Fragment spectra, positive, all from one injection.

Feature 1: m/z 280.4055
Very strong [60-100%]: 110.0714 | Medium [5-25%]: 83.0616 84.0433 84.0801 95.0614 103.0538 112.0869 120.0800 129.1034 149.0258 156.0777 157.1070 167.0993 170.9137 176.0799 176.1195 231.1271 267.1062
No annotation. tR 52 s.

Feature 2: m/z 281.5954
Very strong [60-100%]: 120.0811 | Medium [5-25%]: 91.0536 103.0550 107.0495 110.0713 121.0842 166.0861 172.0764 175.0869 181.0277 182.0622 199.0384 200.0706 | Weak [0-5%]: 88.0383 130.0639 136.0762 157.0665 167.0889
Unknown. tR 77 s.

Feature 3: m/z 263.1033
Very strong [60-100%]: 120.0806 [C8H10N+] | Medium [5-25%]: 74.0611 [C3H8NO+] 103.0535 [C8H7+] 110.0705 136.0753 [C8H10NO+] 136.9312 166.0863 [C9H12NO2+ (loss of C4H3NO2)] 200.0721 | Weak [0-5%]: 84.0446 [C4H6NO+] 84.9600 91.0549 [C7H7+] 93.0448 111.0743 129.0687 130.9969 158.0931 172.0742 176.1093
Ion formula probably C13H15N2O4+. Class: Carboxylic acids and derivatives. tR 81 s.

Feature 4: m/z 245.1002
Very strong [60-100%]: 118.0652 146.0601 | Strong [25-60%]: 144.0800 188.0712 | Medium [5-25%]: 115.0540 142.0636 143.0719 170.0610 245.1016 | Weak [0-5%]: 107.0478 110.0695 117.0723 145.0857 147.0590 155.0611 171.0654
Fragments with one fitting formula: 118.0652 C8H8N+, 115.0540 C9H7+. tR 120 s.

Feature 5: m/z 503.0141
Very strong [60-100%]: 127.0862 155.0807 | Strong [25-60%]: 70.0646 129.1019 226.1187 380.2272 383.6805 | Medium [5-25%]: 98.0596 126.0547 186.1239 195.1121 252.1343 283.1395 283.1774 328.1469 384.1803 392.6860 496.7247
Fragments with one fitting formula: 70.0646 C4H8N+. tR 148 s.

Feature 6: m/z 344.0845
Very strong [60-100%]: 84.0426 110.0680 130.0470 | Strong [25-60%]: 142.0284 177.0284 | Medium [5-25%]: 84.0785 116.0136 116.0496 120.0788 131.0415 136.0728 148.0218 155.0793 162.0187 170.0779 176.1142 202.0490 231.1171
Fragments with one fitting formula: 116.0496 C8H6N+. tR 163 s.

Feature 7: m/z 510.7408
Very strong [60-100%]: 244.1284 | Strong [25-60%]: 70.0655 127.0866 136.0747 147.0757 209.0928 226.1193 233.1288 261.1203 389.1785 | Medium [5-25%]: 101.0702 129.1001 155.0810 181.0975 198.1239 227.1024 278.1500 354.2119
Fragments with one fitting formula: 147.0757 C5H11N2O3+, 101.0702 C4H9N2O+, 70.0655 C4H8N+. tR 182 s.

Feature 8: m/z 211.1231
Very strong [60-100%]: 141.0698 [C11H9+ (loss of C3H6N2)] 211.1224 [C14H15N2+ (precursor)] | Medium [5-25%]: 70.0650 [C4H8N+] 98.0596 114.0927 138.1275 142.0733 154.0724 | Weak [0-5%]: 110.0677 115.0525 116.0594 155.1531 167.0776 183.1486
[M+H]+ of C14H14N2; best candidate, uncertain: naphazoline, c1ccc2c(CC3=NCCN3)cccc2c1. Class: Naphthalenes. tR 190 s.
Chance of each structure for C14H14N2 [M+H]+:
naphazoline, c1ccc2c(CC3=NCCN3)cccc2c1 64%
not listed 36%

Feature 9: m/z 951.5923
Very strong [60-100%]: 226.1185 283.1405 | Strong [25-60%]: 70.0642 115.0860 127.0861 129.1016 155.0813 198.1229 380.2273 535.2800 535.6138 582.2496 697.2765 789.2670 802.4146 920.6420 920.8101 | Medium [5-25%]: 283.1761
Fragments with one fitting formula: 115.0860 C5H11N2O+, 70.0642 C4H8N+. tR 191 s.

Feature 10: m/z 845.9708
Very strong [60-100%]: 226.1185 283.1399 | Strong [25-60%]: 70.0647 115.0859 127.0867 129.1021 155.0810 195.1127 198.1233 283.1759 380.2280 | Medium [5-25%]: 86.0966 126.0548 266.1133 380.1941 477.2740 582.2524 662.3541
Fragments with one fitting formula: 115.0859 C5H11N2O+, 86.0966 C5H12N+, 70.0647 C4H8N+. tR 192 s.

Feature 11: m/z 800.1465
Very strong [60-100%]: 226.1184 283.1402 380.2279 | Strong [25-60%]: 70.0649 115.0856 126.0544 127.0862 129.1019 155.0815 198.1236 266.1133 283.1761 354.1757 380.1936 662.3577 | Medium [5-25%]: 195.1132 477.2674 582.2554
Fragments with one fitting formula: 115.0856 C5H11N2O+, 70.0649 C4H8N+. tR 193 s.

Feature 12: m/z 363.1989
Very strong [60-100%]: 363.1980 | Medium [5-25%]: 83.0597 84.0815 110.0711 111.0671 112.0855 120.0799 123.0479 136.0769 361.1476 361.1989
Fragments with one fitting formula: 84.0815 C5H10N+, 83.0597 C4H7N2+. tR 193 s.

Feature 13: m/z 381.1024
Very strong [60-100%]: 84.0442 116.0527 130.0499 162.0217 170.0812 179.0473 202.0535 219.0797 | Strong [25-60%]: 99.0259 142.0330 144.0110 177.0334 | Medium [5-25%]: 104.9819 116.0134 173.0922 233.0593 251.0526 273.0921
Candidate ion formulas, none certain: C19H17N4O3S+ (score 0.20, explains 97%). Fragments with one fitting formula: 130.0499 C5H8NO3+, 84.0442 C4H6NO+. tR 211 s.

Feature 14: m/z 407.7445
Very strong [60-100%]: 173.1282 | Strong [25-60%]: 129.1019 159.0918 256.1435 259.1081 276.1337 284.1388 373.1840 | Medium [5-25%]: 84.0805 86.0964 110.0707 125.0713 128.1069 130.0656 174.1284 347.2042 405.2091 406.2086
Fragments with one fitting formula: 174.1284 C12H16N+, 130.0656 C9H8N+, 125.0713 C6H9N2O+, 110.0707 C5H8N3+, 86.0964 C5H12N+, 84.0805 C5H10N+. tR 219 s.

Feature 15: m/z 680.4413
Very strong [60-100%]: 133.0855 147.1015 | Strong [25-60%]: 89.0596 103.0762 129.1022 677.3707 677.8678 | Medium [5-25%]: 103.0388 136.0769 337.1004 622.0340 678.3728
Fragments with one fitting formula: 103.0762 C5H11O2+, 103.0388 C4H7O3+, 89.0596 C4H9O2+. tR 244 s.

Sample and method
Species: Homo sapiens
MS platform: maXis
Study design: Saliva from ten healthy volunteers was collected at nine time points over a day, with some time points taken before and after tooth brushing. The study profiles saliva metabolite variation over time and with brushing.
This injection: time: time point 4; material: saliva; extract: methanol
Study: SEED - Saliva Metabolomics
